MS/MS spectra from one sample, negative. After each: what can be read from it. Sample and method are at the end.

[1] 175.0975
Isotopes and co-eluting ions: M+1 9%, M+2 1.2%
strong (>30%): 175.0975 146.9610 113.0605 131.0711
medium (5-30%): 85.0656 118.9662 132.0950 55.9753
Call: Ion C8H15O4-, likely [M-H]- of C8H16O4; structure open. Retention 14.0 min. CE 25.
Peak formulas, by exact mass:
  85.0656 = C5H9O- (C3H6O3 lost)
  113.0605 = C6H9O2- (C2H6O2 lost)
  131.0711 = C6H11O3- (C2H4O lost)
  175.0975 = C8H15O4- (precursor)

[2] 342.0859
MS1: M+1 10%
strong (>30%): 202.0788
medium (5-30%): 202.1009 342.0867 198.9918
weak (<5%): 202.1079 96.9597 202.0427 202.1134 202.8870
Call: Formula candidates: C13H17N3O6P- (64% of fragment height). If right, neutral C13H18N3O6P, [M-H]-. Retention 13.9 min. CE 25.

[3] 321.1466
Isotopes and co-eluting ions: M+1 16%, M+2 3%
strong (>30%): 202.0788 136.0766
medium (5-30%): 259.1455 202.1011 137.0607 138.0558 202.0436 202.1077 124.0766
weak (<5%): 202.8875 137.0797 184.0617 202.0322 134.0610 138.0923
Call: Unassigned. Retention 13.9 min. CE 25.

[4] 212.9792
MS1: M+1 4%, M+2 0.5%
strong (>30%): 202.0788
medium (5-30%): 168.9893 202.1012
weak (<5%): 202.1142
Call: Ion formula C4F7O2-; adduct and structure open. Much of the strong signal is not assigned to this ion. Retention 13.9 min. CE 25.

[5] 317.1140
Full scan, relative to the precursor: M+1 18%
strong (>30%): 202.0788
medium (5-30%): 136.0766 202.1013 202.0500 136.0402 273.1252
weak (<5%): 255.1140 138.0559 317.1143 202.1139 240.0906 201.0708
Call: Formula candidates: C16H17N2O5- (41% of fragment height). If right, neutral C16H18N2O5, [M-H]-. Assuming C16H17N2O5-: peaks explained: 255.1140 C15H15N2O2-, 202.0500 C11H8NO3-, 138.0559 C7H8NO2-, 136.0766 C8H10NO-, 136.0402 C7H6NO2-. Retention 14.3 min. CE 25.

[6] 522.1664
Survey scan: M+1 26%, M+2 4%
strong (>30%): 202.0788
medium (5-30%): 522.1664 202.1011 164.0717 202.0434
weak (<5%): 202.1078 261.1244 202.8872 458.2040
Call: No confident match or formula. Retention 13.7 min. CE 25.

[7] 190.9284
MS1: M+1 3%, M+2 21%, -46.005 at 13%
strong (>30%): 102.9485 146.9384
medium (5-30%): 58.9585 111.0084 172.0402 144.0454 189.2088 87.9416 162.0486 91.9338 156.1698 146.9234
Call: Reads as inorganic or metal-containing ion. Retention 14.2 min. CE 25.

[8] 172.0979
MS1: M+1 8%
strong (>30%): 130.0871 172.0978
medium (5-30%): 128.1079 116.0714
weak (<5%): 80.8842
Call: [M-H]- of C8H15NO3; a weak lead is N-acetyl-l-leucine, CC(=O)NC(CC(C)C)C(=O)O or something close to it. Likely class: Carboxylic acids and derivatives. Retention 14.0 min. CE 25.
Chance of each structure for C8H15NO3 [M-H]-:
  0.52 N-acetyl-l-leucine, CC(=O)NC(CC(C)C)C(=O)O
  0.19 N-Acetyl-allo-isoleucine, CCC(C)C(NC(C)=O)C(=O)O
  0.29 none of these
Peak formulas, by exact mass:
  116.0714 = C5H10NO2- (C3H4O lost)
  128.1079 = C7H14NO- (CO2 lost)
  130.0871 = C6H12NO2- (C2H2O lost)
  172.0978 = C8H14NO3- (precursor)

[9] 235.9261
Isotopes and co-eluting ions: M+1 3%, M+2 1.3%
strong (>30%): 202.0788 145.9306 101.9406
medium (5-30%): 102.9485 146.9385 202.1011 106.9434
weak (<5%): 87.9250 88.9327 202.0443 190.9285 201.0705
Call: Reads as inorganic or metal-containing ion. Retention 14.3 min. CE 25.

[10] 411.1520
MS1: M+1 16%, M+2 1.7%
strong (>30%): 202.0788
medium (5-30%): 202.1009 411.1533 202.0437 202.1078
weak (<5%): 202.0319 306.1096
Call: Formula candidates: C17H23N4O8- (74% of fragment height). If right, neutral C17H24N4O8, [M-H]-. Retention 13.8 min. CE 25.

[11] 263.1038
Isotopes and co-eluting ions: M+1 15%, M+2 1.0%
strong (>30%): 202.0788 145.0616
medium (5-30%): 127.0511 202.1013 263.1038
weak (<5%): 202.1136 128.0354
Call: Ion formula C13H15N2O4-; adduct and structure open. Much of the strong signal is not assigned to this ion. Retention 13.6 min. CE 25.

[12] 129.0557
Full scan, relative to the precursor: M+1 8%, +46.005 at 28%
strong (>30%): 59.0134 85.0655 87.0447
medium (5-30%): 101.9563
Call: Ion C6H9O3-, likely [M-H]- of C6H10O3; structure open. Retention 13.6 min. CE 25.
Chance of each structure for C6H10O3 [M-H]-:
  0.08 3-hydroxy-4-methylpent-3-enoic acid, CC(C)=C(O)CC(=O)O
  0.04 3-hydroxyhex-2-enoic acid, CCCC(O)=CC(=O)O
  0.88 none of these
Peak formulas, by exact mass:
  59.0134 = C2H3O2- (C4H6O lost)
  85.0655 = C5H9O- (CO2 lost)
  87.0447 = C4H7O2- (C2H2O lost)

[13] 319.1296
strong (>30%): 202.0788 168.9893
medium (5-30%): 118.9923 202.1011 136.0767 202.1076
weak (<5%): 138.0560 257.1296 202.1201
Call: Best ion formula, uncertain: C16H19N2O5-. The call may need more than this one scan. Much of the strong signal is not assigned to this ion. The spectrum may be mixed. Retention 13.9 min. CE 25.

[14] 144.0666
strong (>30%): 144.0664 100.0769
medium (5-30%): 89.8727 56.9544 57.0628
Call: Ion formula C6H10NO3-; adduct and structure open. The spectrum may be mixed. Retention 14.2 min. CE 25.

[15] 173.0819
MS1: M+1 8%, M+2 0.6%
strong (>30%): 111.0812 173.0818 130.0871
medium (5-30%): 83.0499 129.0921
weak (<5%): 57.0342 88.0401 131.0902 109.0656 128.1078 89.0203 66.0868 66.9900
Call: Likely Suberic acid, O=C(O)CCCCCCC(=O)O (C8H14O4, [M-H]-). Likely class: Fatty Acyls. Retention 14.3 min. CE 25.
Chance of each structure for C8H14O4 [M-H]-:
  0.78 Suberic acid, O=C(O)CCCCCCC(=O)O
  0.22 none of these
Peak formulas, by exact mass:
  57.0342 = C3H5O-
  83.0499 = C5H7O- (C3H6O3 lost)
  111.0812 = C7H11O- (CH2O3 lost)
  129.0921 = C7H13O2- (CO2 lost)
  173.0818 = C8H13O4- (precursor)

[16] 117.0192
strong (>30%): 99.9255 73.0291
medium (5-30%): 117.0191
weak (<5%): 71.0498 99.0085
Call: Ion C4H5O4-, likely [M-H]- of C4H6O4; structure open. The spectrum may be mixed. Retention 13.8 min. CE 25.

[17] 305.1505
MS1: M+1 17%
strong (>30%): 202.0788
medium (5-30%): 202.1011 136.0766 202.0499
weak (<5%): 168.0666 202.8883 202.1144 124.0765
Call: Best ion formula, uncertain: C16H21N2O4-. The call may need more than this one scan. Much of the strong signal is not assigned to this ion. Retention 14.3 min. CE 25.

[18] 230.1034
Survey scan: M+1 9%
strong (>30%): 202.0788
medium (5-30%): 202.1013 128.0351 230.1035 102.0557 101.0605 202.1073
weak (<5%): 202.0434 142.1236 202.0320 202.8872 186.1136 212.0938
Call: Best ion formula, uncertain: C10H16NO5-. Much of the strong signal is not assigned to this ion. Retention 13.7 min. CE 25.

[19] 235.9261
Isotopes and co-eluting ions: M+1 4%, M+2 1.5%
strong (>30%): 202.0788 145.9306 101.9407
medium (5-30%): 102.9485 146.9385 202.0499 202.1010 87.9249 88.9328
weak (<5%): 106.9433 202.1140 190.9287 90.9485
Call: Reads as inorganic or metal-containing ion. Retention 13.7 min. CE 25.

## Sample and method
Organism: Homo sapiens
Acquired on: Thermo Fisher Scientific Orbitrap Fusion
Study design: The study asks whether maternal vitamin D status relates to neuroactive metabolites in breast milk and in the stool of breastfed infants. Three mother-infant dyads with sufficient and three with deficient maternal serum vitamin D were compared by untargeted LC-MS/MS of milk and stool.
Material: infant stool
Clinical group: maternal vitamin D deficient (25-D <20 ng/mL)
Extract: methanol
Sample: vitamin d status: Low; chromatography: Reversed phase; Phenomenex Luna C18 (100 mm x 1 mm, 3-micron, 100 angstrom Pore)
Project: Maternal Vitamin D Status Influences Neuroactive Metabolites in Breast Milk and Shapes the Infant Gut Metabolome
Accession: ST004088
